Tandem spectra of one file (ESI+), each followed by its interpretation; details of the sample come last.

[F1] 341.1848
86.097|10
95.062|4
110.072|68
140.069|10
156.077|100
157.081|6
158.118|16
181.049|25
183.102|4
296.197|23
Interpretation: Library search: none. Formula: undetermined. Low-mass fragments fit 86.097 C5H12N+. Eluted at 70 s.

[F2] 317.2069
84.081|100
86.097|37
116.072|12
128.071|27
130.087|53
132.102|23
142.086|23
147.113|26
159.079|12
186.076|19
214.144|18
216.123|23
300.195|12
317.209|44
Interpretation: Likely formula C15H28N2O5 ([M+H]+, ion C15H29N2O5+). Likely class: Carboxylic acids and derivatives. Confidence 0.80. Eluted at 71 s.
Possible structures for C15H28N2O5 [M+H]+ (probability): 0.10 9-[[(5S)-5-amino-5-carboxypentyl]amino]-9-oxononanoic acid, NC(CCCCNC(=O)CCCCCCCC(=O)O)C(=O)O; 0.08 9-[[(1S)-5-amino-1-carboxypentyl]amino]-9-oxononanoic acid, NCCCCC(NC(=O)CCCCCCCC(=O)O)C(=O)O (in silico); 0.82 not listed
Annotated peaks: 317.209: C15H29N2O5+ (precursor); 216.123: C10H18NO4+; 214.144: C11H20NO3+; 186.076: C8H12NO4+; 147.113: C6H15N2O2+; 142.086: C7H12NO2+; 132.102: C6H14NO2+; 130.087: C6H12NO2+; 128.071: C6H10NO2+; 86.097: C5H12N+; 84.081: C5H10N+

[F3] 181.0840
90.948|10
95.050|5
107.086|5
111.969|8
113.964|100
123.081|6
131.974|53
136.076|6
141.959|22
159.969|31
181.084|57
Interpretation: Likely inorganic or metal-containing ion. Confidence 0.80. Eluted at 74 s.

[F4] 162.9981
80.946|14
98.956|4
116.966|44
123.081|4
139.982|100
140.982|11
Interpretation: Likely inorganic or metal-containing ion. Confidence 0.80. Eluted at 74 s.

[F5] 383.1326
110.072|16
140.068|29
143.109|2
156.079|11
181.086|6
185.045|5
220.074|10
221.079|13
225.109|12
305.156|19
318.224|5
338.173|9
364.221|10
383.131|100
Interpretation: Best ion formula, uncertain: C16H24NaO9+. This scan alone may not settle the call. Eluted at 74 s.

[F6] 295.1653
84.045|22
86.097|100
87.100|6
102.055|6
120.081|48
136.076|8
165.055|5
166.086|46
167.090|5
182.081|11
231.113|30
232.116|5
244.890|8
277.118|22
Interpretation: Tentatively H-Leu-Tyr-OH, CC(C)CC(N)C(=O)NC(Cc1ccc(O)cc1)C(=O)O or a related isomer (C15H22N2O4, [M+H]+). Likely class: Carboxylic acids and derivatives. Confidence 0.54. Eluted at 76 s.
Possible structures for C15H22N2O4 [M+H]+ (probability): 0.54 H-Leu-Tyr-OH, CC(C)CC(N)C(=O)NC(Cc1ccc(O)cc1)C(=O)O; 0.11 Ile-Tyr, CCC(C)C(N)C(=O)NC(Cc1ccc(O)cc1)C(=O)O; 0.35 not listed
Annotated peaks: 231.113: C13H15N2O2+ (C2H8O2 lost); 182.081: C9H12NO3+; 166.086: C9H12NO2+; 165.055: C9H9O3+; 136.076: C8H10NO+; 120.081: C8H10N+; 102.055: C4H8NO2+; 86.097: C5H12N+; 84.045: C4H6NO+

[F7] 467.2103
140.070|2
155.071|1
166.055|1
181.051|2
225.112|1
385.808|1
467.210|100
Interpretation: Best ion formula, uncertain: C18H36NaO12+. This scan alone may not settle the call. Eluted at 78 s.

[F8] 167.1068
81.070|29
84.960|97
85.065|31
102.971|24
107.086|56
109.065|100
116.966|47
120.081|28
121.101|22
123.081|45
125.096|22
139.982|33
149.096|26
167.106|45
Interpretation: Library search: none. Formula: undetermined. Neutral losses: H2O to 149.096, C2H2O to 125.096, CH2O2 to 121.101, C2H4O2 to 107.086. Low-mass fragments fit 125.096 C8H13O+, 123.081 C8H11O+, 121.101 C9H13+, 120.081 C8H10N+, 109.065 C7H9O+, 107.086 C8H11+, 85.065 C5H9O+, 81.070 C6H9+. Possible markers: 120.081 (phenylalanine immonium). Eluted at 80 s.

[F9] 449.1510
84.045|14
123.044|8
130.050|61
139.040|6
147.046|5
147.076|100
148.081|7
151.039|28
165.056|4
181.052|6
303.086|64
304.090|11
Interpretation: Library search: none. Formula: undetermined. Low-mass fragments fit 147.076 C5H11N2O3+, 130.050 C5H8NO3+, 123.044 C7H7O2+, 84.045 C4H6NO+. Eluted at 80 s.

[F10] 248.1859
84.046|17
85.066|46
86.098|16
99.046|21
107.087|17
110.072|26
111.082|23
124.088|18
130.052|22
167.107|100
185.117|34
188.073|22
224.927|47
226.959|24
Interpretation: Best ion formula, uncertain: C12H26NO4+. Eluted at 82 s.

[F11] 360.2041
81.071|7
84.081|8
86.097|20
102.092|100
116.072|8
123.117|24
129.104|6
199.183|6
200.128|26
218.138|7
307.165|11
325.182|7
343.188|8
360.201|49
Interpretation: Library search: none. Formula: undetermined. Low-mass fragments fit 123.117 C9H15+, 102.092 C5H12NO+, 86.097 C5H12N+, 84.081 C5H10N+. Possible markers: 86.097 (leucine or isoleucine immonium). Eluted at 84 s.

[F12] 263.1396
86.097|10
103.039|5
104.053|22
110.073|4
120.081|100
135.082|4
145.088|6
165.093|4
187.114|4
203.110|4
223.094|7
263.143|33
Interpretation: Likely formula C14H18N2O3 ([M+H]+, ion C14H19N2O3+). Likely class: Carboxylic acids and derivatives. Confidence 0.82. Eluted at 87 s.
Annotated peaks: 120.081: C8H10N+; 103.039: C4H7O3+; 86.097: C5H12N+

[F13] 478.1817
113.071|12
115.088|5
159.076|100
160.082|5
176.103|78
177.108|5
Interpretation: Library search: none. Formula: undetermined. Low-mass fragments fit 159.076 C6H11N2O3+, 113.071 C5H9N2O+. Eluted at 88 s.

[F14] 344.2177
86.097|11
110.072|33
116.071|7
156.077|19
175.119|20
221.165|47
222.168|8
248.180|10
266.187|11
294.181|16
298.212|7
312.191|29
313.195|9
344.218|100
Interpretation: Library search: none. Ranked ion formulas (unconfirmed): C16H30N3O5+, score 0.73. Top candidate: [M+H]+ of C16H29N3O5. If C16H30N3O5+: assigned ions: 312.191 C15H26N3O4+, 298.212 C15H28N3O3+, 294.181 C15H24N3O3+, 266.187 C14H24N3O2+, 221.165 C13H21N2O+, 156.077 C6H10N3O2+, 116.071 C5H10NO2+, 110.072 C5H8N3+, 86.097 C5H12N+. Neutral losses: CH4O to 312.191, CH2O2 to 298.212. Eluted at 88 s.

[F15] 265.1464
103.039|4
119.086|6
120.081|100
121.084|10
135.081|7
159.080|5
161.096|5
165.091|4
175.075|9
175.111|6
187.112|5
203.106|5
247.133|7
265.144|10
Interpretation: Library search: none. Ranked ion formulas (unconfirmed): C15H22ClN2+, score 0.42. Low-mass fragments fit 120.081 C8H10N+, 119.086 C9H11+. Possible markers: 120.081 (phenylalanine immonium). Eluted at 89 s.

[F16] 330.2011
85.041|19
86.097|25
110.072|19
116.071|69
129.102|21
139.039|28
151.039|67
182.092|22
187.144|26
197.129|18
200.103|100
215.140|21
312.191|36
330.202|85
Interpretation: Best ion formula, uncertain: C15H28N3O5+. This ion alone may not settle the call. Confidence 0.56. Eluted at 95 s.
Annotated peaks: 330.202: C15H28N3O5+ (precursor); 312.191: C15H26N3O4+ (H2O lost); 215.140: C10H19N2O3+; 200.103: C8H14N3O3+; 197.129: C10H17N2O2+; 187.144: C9H19N2O2+; 182.092: C8H12N3O2+; 151.039: C8H7O3+; 139.039: C7H7O3+; 129.102: C6H13N2O+; 116.071: C5H10NO2+; 110.072: C5H8N3+; 86.097: C5H12N+

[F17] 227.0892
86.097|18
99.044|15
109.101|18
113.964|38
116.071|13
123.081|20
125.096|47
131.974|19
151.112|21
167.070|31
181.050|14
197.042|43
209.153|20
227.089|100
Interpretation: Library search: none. Formula: undetermined. Low-mass fragments fit 125.096 C8H13O+, 116.071 C5H10NO2+, 99.044 C5H7O2+. Eluted at 96 s.

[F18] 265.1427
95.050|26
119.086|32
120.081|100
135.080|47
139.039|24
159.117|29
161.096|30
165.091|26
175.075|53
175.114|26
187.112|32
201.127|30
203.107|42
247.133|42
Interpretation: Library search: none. Formula: undetermined. Neutral losses: H2O to 247.133, CH2O2 + H2O to 201.127, C6H10O4 to 119.086. Low-mass fragments fit 159.117 C12H15+, 139.039 C7H7O3+, 120.081 C8H10N+, 119.086 C9H11+, 95.050 C6H7O+. Possible markers: 120.081 (phenylalanine immonium). Eluted at 96 s.

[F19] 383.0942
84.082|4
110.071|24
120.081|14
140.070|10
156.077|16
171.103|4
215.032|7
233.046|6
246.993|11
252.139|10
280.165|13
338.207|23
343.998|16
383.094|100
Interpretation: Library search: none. Formula: undetermined. Low-mass fragments fit 156.077 C6H10N3O2+, 120.081 C8H10N+, 110.071 C5H8N3+. Possible markers: 120.081 (phenylalanine immonium), 110.071 (histidine immonium). Eluted at 97 s.

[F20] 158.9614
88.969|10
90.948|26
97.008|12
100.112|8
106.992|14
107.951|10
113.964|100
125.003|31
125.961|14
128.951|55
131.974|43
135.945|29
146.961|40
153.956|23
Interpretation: Likely inorganic or metal-containing ion. Confidence 0.80. Eluted at 97 s.

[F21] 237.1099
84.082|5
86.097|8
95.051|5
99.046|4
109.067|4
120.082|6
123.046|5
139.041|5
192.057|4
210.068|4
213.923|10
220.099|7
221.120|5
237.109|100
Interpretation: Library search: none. Formula: undetermined. Low-mass fragments fit 86.097 C5H12N+. Possible markers: 86.097 (leucine or isoleucine immonium). Eluted at 98 s.

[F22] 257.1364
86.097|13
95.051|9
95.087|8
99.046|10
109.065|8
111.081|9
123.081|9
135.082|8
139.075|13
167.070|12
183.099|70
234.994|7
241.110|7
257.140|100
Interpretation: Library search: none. Formula: undetermined. Low-mass fragments fit 86.097 C5H12N+. Possible markers: 86.097 (leucine or isoleucine immonium). Eluted at 98 s.

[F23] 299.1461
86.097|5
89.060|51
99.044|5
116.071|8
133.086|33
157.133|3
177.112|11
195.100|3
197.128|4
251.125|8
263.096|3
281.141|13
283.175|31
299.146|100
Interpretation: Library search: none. Formula: undetermined. Low-mass fragments fit 116.071 C5H10NO2+, 99.044 C5H7O2+, 89.060 C4H9O2+, 86.097 C5H12N+. Possible markers: 89.060 (polyethylene glycol unit). Eluted at 99 s.

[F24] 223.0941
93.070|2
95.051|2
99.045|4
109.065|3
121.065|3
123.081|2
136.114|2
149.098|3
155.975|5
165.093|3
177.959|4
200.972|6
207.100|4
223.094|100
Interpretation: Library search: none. Formula: undetermined. Low-mass fragments fit 123.081 C8H11O+, 109.065 C7H9O+, 99.045 C5H7O2+, 93.070 C7H9+. Eluted at 100 s.

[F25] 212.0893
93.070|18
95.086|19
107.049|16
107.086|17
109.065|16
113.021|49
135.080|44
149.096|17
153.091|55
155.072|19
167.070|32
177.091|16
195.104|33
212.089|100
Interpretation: Best ion formula, uncertain: C8H15NNaO4+. Eluted at 100 s.

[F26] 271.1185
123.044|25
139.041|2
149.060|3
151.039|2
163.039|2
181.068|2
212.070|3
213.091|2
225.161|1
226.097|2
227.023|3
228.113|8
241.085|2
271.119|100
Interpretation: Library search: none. Ranked ion formulas (unconfirmed): C14H15N4O2+, score 0.65. Top candidate: [M+H]+ of C14H14N4O2. If C14H15N4O2+: fragment formulas: 228.113 C13H14N3O+, 226.097 C13H12N3O+, 212.070 C13H10NO2+, 149.060 C9H9O2+, 123.044 C7H7O2+. Neutral losses: HNCO to 228.113. Eluted at 100 s.

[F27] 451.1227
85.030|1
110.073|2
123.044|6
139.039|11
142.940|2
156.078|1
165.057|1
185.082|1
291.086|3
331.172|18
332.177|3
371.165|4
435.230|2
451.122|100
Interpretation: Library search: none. Formula: undetermined. Low-mass fragments fit 123.044 C7H7O2+. Eluted at 102 s.

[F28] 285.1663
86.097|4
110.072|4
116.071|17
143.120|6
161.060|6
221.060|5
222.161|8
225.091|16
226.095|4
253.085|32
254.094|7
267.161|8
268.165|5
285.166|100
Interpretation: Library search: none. Formula: undetermined. Low-mass fragments fit 86.097 C5H12N+. Eluted at 102 s.

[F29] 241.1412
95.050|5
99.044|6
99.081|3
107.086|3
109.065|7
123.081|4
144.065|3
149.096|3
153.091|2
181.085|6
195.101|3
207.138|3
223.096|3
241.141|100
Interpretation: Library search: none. Formula: undetermined. Low-mass fragments fit 99.081 C6H11O+. Eluted at 103 s.

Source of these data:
Organism or sample type: Homo sapiens
Instrument: Q Exactive
Preparation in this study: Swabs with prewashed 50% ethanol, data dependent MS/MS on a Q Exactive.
Sample metadata: extract: 50% ethanol swab; material: skin or object surface swab
Project: MS Group 4 Person 4.1 through 4.4
MassIVE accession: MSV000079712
